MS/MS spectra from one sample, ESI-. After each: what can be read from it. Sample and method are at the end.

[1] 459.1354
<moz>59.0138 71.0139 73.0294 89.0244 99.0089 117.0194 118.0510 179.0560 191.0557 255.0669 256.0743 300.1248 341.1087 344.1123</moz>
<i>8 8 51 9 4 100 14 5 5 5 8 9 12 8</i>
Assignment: Ion C16H27O15-, likely [M-H]- of C16H28O15; structure open. Collision energy 27.5.
Peaks:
m/z 341.1087 C12H21O11-
m/z 191.0557 C7H11O6-
m/z 179.0560 C6H11O6-
m/z 117.0194 C4H5O4-
m/z 99.0089 C4H3O3-
m/z 89.0244 C3H5O3-
m/z 73.0294 C3H5O2-
m/z 71.0139 C3H3O2-
m/z 59.0138 C2H3O2-

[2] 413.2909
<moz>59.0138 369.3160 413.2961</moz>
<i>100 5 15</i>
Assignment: Ion C23H41O6-, likely [M-H]- of C23H42O6; structure open. Collision energy 27.5.
Peaks:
m/z 413.2961 C23H41O6- precursor
m/z 59.0138 C2H3O2-

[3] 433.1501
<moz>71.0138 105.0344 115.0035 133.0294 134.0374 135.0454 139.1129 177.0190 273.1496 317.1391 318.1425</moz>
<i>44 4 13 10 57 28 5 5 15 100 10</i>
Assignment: Ion C22H25O9-, likely [M-H]- of C22H26O9; structure open. Collision energy 27.5.
Peaks:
m/z 273.1496 C17H21O3-
m/z 177.0190 C9H5O4-
m/z 139.1129 C9H15O-
m/z 135.0454 C8H7O2-
m/z 134.0374 C8H6O2-•
m/z 133.0294 C8H5O2-
m/z 115.0035 C4H3O4-
m/z 105.0344 C7H5O-
m/z 71.0138 C3H3O2-

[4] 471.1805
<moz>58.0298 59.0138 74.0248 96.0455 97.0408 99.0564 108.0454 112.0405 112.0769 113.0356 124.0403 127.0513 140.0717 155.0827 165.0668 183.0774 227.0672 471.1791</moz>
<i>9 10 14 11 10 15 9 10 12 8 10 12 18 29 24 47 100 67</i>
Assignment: Small ions: 165.0668 C8H9N2O2-, 155.0827 C7H11N2O2-, 140.0717 C7H10NO2-, 127.0513 C5H7N2O2-, 124.0403 C6H6NO2-, 113.0356 C4H5N2O2-, 112.0769 C6H10NO-, 112.0405 C5H6NO2-, 108.0454 C6H6NO-, 99.0564 C4H7N2O-, 97.0408 C4H5N2O-, 96.0455 C5H6NO-, 74.0248 C2H4NO2-, 59.0138 C2H3O2-, 58.0298 C2H4NO-. Formula: undetermined. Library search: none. Collision energy 27.5.

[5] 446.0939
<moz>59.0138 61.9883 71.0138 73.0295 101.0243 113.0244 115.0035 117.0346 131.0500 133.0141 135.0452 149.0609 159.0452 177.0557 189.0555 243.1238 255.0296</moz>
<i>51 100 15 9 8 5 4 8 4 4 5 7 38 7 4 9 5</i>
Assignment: Small ions: 101.0243 C4H5O3-, 73.0295 C3H5O2-, 71.0138 C3H3O2-, 59.0138 C2H3O2-. Formula: undetermined. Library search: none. Collision energy 27.5.

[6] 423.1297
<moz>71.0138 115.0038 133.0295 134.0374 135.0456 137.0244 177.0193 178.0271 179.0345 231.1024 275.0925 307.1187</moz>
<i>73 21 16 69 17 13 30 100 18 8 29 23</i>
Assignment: Ion C20H23O10-, likely [M-H]- of C20H24O10; structure open. Collision energy 27.5.
Peaks:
m/z 307.1187 C16H19O6-
m/z 275.0925 C15H15O5-
m/z 231.1024 C14H15O3-
m/z 179.0345 C9H7O4-
m/z 178.0271 C9H6O4-•
m/z 177.0193 C9H5O4-
m/z 137.0244 C7H5O3-
m/z 135.0456 C8H7O2-
m/z 134.0374 C8H6O2-•
m/z 133.0295 C8H5O2-
m/z 115.0038 C4H3O4-
m/z 71.0138 C3H3O2-

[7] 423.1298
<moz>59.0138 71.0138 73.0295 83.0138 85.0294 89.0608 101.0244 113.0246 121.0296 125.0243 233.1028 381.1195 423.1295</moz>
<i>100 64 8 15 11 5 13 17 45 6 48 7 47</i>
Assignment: Ion C20H23O10-, likely [M-H]- of C20H24O10; structure open. Collision energy 27.5.
Peaks:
m/z 423.1295 C20H23O10- precursor
m/z 381.1195 C18H21O9- (C2H2O lost)
m/z 233.1028 C10H17O6-
m/z 125.0243 C6H5O3-
m/z 121.0296 C7H5O2-
m/z 113.0246 C5H5O3-
m/z 101.0244 C4H5O3-
m/z 89.0608 C4H9O2-
m/z 85.0294 C4H5O2-
m/z 83.0138 C4H3O2-
m/z 73.0295 C3H5O2-
m/z 71.0138 C3H3O2-
m/z 59.0138 C2H3O2-

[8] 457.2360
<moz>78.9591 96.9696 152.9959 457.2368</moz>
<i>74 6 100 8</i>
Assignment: Tentatively the lipid LPA 20:4 (C23H39O7P, [M-H]-). Collision energy 27.5.
Peaks:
m/z 457.2368 C23H38O7P- precursor
m/z 152.9959 C3H6O5P-
m/z 96.9696 H2O4P-
m/z 78.9591 O3P-

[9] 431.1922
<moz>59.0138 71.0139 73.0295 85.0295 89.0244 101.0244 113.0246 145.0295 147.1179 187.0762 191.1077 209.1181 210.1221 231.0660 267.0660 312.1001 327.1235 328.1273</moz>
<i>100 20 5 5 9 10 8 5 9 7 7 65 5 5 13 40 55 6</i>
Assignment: Ion C20H31O10-, likely [M+CH3COO]- of C18H28O8; structure open. Collision energy 27.5.
Peaks:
m/z 231.0660 C13H11O4-
m/z 209.1181 C12H17O3-
m/z 191.1077 C12H15O2-
m/z 187.0762 C12H11O2-
m/z 147.1179 C11H15-
m/z 145.0295 C9H5O2-
m/z 113.0246 C5H5O3-
m/z 101.0244 C4H5O3-
m/z 89.0244 C3H5O3-
m/z 85.0295 C4H5O2-
m/z 73.0295 C3H5O2-
m/z 71.0139 C3H3O2-
m/z 59.0138 C2H3O2-

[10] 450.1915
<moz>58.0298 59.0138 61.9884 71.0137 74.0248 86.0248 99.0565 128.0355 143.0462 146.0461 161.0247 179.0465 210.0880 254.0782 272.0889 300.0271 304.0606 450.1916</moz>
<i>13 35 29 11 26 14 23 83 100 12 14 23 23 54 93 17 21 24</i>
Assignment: Tentative formulas, best first: C18H32N3O8S- 0.61. If C18H32N3O8S-: fragment formulas: 272.0889 C10H14N3O6-, 254.0782 C10H12N3O5-, 210.0880 C9H12N3O3-, 179.0465 C8H7N2O3-, 161.0247 C9H5O3-, 146.0461 C5H8NO4-, 143.0462 C5H7N2O3-, 128.0355 C5H6NO3-, 99.0565 C4H7N2O-, 86.0248 C3H4NO2-, 74.0248 C2H4NO2-, 71.0137 C3H3O2-, 59.0138 C2H3O2-, 58.0298 C2H4NO-. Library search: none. Collision energy 27.5.

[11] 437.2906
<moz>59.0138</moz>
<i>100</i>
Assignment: Ion C25H41O6-, likely [M-H]- of C25H42O6; structure open. Collision energy 27.5.
Peaks:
m/z 59.0138 C2H3O2-

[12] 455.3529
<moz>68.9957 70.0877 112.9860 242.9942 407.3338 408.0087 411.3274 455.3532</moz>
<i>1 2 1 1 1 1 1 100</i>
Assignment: Tentative composition C30H47O3-. Collision energy 27.5.

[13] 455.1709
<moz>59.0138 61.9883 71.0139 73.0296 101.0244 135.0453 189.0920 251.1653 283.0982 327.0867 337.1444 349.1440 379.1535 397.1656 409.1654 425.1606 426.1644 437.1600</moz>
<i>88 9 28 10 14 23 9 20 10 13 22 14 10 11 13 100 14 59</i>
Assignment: Tentative composition C25H27O8-. Collision energy 27.5.
Peaks:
m/z 425.1606 C24H25O7- (CH2O lost)
m/z 409.1654 C24H25O6- (CH2O2 lost)
m/z 397.1656 C23H25O6- (C2H2O2 lost)
m/z 337.1444 C21H21O4-
m/z 283.0982 C17H15O4-
m/z 189.0920 C12H13O2-
m/z 135.0453 C8H7O2-
m/z 101.0244 C4H5O3-
m/z 73.0296 C3H5O2-
m/z 71.0139 C3H3O2-
m/z 59.0138 C2H3O2-

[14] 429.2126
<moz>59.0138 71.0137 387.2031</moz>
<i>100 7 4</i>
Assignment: Ion C21H33O9-, likely [M-H]- of C21H34O9; structure open. Collision energy 27.5.
Peaks:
m/z 387.2031 C19H31O8- (C2H2O lost)
m/z 71.0137 C3H3O2-
m/z 59.0138 C2H3O2-

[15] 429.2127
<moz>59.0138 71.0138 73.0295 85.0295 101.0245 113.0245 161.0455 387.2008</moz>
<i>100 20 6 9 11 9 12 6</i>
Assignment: Ion C21H33O9-, likely [M-H]- of C21H34O9; structure open. Collision energy 27.5.
Peaks:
m/z 161.0455 C6H9O5-
m/z 113.0245 C5H5O3-
m/z 101.0245 C4H5O3-
m/z 85.0295 C4H5O2-
m/z 73.0295 C3H5O2-
m/z 71.0138 C3H3O2-
m/z 59.0138 C2H3O2-

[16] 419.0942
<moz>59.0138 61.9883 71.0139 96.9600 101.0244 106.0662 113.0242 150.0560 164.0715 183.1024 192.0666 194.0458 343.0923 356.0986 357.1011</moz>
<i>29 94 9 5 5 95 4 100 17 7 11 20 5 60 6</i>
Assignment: Reads as metal adduct ion. Collision energy 27.5.

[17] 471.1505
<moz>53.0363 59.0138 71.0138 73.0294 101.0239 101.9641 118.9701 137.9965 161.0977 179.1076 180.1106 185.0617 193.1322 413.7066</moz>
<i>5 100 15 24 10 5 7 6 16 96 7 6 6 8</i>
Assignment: Ion C21H27O12-, likely [M-H]- of C21H28O12; structure open. Collision energy 27.5.
Peaks:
m/z 185.0617 C12H9O2-
m/z 179.1076 C11H15O2-
m/z 161.0977 C11H13O-
m/z 101.0239 C4H5O3-
m/z 73.0294 C3H5O2-
m/z 71.0138 C3H3O2-
m/z 59.0138 C2H3O2-

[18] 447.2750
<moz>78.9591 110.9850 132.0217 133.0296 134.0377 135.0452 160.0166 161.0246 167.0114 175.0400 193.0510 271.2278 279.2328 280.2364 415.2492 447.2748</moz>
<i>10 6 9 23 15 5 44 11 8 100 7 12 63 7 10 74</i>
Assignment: Likely 16-feruloyloxypalmitic acid, COc1cc(C=CC(=O)OCCCCCCCCCCCCCCCC(=O)O)ccc1O or a close isomer (C26H40O6, [M-H]-). Likely class: Cinnamic acids and derivatives. Collision energy 27.5.
Possible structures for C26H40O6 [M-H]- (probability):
16-feruloyloxypalmitic acid, COc1cc(C=CC(=O)OCCCCCCCCCCCCCCCC(=O)O)ccc1O, p=0.72
not listed, p=0.28
Peaks:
m/z 447.2748 C26H39O6- precursor
m/z 415.2492 C25H35O5- (CH4O lost)
m/z 279.2328 C18H31O2-
m/z 271.2278 C16H31O3-
m/z 193.0510 C10H9O4-
m/z 175.0400 C10H7O3-
m/z 161.0246 C9H5O3-
m/z 135.0452 C8H7O2-
m/z 134.0377 C8H6O2-•
m/z 133.0296 C8H5O2-

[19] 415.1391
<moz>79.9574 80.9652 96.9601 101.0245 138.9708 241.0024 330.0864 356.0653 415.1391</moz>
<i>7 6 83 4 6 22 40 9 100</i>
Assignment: Losses from the precursor: C3H9N to 356.0653. Small ions: 101.0245 C4H5O3-. Tentative formulas, best first: C14H27N2O10S- 0.10. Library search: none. Collision energy 27.5.

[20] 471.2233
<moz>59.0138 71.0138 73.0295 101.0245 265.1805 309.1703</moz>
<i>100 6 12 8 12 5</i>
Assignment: Small ions: 101.0245 C4H5O3-, 73.0295 C3H5O2-, 71.0138 C3H3O2-, 59.0138 C2H3O2-. Formula: undetermined. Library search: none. Collision energy 27.5.

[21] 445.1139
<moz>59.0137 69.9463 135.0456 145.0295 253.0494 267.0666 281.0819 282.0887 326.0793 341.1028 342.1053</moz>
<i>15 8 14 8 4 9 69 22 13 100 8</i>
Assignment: Ion C22H21O10-, likely [M-H]- of C22H22O10; structure open. Collision energy 27.5.
Peaks:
m/z 341.1028 C19H17O6-
m/z 281.0819 C17H13O4-
m/z 267.0666 C16H11O4-
m/z 145.0295 C9H5O2-
m/z 135.0456 C8H7O2-
m/z 59.0137 C2H3O2-

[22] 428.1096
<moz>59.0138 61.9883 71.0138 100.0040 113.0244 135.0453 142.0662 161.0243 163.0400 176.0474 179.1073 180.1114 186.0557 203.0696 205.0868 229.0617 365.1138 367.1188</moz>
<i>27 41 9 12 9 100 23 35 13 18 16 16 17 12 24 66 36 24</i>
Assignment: Reads as metal adduct ion. Collision energy 27.5.

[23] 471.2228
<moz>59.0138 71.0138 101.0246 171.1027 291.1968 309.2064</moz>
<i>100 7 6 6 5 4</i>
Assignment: Tentative formulas, best first: C23H35O10- 0.58. If right, neutral C23H36O10, [M-H]-. If C23H35O10-: fragment formulas: 291.1968 C18H27O3-, 171.1027 C9H15O3-, 101.0246 C4H5O3-, 71.0138 C3H3O2-, 59.0138 C2H3O2-. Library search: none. Collision energy 27.5.

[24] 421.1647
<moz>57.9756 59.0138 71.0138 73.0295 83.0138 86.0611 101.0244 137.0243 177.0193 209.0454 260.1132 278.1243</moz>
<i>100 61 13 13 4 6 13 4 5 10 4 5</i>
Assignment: Small ions: 101.0244 C4H5O3-, 86.0611 C4H8NO-, 73.0295 C3H5O2-, 71.0138 C3H3O2-, 59.0138 C2H3O2-. Tentative formulas, best first: C17H29N2O8S- 0.22. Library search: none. Collision energy 27.5.

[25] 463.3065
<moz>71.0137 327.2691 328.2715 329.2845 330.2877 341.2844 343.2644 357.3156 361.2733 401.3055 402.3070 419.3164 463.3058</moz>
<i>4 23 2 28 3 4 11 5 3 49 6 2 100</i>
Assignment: Ion C27H43O6-, likely [M-H]- of C27H44O6; structure open. Collision energy 27.5.

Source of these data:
Organism listed for the study: Adiantum capillus-veneris
Mass spectrometer: Q Exactive
Data set: Reference metabolome of Adiantum capillus-veneris, several tissues, redundant spectra removed
